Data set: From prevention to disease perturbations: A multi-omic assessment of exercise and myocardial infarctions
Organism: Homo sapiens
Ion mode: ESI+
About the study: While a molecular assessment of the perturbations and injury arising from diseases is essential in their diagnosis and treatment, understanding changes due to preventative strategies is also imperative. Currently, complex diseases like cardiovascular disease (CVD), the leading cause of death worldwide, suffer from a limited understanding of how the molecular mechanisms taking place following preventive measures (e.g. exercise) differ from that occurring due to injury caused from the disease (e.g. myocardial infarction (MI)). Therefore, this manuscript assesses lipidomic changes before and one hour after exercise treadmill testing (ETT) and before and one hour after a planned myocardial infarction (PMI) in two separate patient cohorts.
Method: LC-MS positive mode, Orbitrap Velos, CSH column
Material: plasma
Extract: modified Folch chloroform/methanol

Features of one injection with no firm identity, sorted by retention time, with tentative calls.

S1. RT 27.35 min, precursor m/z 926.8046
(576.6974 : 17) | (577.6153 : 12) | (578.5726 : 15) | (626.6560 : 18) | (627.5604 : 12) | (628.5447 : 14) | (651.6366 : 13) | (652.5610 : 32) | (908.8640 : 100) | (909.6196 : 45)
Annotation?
Tentative composition C59H106NO6+. The selected precursor is its M+2 isotope peak.

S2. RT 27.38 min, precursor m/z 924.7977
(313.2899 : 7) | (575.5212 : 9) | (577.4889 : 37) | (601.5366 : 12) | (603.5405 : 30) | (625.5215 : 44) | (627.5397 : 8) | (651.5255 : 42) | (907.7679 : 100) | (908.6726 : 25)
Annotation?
Composition C59H106NO6+; not identified further.

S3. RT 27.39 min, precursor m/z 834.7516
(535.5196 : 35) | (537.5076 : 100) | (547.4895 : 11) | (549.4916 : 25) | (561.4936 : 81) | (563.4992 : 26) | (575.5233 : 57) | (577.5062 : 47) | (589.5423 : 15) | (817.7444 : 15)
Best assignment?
Composition C52H100NO6+; not identified further.

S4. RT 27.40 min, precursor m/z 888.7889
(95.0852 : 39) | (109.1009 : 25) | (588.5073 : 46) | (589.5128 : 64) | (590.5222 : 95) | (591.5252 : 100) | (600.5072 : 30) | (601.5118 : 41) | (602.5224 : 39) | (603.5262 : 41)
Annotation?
Composition C56H104NO6+; not identified further. The selected precursor is its M+2 isotope peak.

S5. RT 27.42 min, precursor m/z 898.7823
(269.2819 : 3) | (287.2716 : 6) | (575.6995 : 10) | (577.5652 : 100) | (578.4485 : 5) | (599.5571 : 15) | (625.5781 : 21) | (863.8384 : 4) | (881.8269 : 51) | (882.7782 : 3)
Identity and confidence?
Tentative composition C57H104NO6+. This scan alone may not settle the call.

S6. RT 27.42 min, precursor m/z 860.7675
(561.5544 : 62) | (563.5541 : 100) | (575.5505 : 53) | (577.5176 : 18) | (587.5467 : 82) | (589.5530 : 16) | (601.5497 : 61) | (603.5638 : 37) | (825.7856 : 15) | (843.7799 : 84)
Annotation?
Tentative composition C54H102NO6+. This scan alone may not settle the call.

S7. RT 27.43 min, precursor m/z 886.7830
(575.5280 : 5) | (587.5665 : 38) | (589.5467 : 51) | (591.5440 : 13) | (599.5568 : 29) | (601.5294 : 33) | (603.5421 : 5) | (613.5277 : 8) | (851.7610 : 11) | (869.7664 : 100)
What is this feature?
Composition C56H104NO6+; not identified further.

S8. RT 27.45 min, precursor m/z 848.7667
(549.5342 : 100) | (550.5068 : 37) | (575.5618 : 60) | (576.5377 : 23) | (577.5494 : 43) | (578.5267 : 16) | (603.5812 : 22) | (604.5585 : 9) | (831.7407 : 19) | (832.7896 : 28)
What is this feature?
Tentative composition C53H102NO6+. This scan alone may not settle the call.

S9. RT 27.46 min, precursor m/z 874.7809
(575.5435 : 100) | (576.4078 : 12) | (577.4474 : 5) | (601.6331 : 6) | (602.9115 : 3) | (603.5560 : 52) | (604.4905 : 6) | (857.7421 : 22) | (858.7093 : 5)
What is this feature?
Tentative composition C55H104NO6+. This scan alone may not settle the call.

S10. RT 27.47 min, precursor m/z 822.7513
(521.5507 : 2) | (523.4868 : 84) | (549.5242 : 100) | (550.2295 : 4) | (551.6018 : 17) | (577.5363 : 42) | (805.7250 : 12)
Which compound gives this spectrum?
Tentative composition C51H100NO6+.

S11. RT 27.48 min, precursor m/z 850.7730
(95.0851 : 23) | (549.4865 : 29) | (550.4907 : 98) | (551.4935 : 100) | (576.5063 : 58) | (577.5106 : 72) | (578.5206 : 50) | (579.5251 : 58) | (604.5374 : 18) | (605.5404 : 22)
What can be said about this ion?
Tentative composition C53H102NO6+. The selected precursor is its M+2 isotope peak.

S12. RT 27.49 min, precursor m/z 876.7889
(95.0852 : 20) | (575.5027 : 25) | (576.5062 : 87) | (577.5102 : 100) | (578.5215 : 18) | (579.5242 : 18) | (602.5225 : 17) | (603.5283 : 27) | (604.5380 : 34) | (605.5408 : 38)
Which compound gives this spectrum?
Composition C55H104NO6+; not identified further. The selected precursor is its M+2 isotope peak.

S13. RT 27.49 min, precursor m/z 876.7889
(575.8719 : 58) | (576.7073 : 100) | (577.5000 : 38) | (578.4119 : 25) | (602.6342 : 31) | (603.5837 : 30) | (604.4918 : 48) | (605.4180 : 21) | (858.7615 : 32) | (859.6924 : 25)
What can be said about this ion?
Tentative composition C55H104NO6+. The selected precursor is its M+2 isotope peak.

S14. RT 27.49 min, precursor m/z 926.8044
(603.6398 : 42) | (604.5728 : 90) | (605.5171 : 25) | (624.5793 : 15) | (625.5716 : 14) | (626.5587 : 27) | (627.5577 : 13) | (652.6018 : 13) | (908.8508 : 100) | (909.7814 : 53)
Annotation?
Tentative composition C59H106NO6+. The selected precursor is its M+2 isotope peak.

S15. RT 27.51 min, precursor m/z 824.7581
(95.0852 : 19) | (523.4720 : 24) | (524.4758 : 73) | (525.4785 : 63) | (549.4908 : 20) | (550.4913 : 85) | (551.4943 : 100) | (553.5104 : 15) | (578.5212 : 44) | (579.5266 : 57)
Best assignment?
Tentative composition C51H100NO6+. The selected precursor is its M+2 isotope peak.
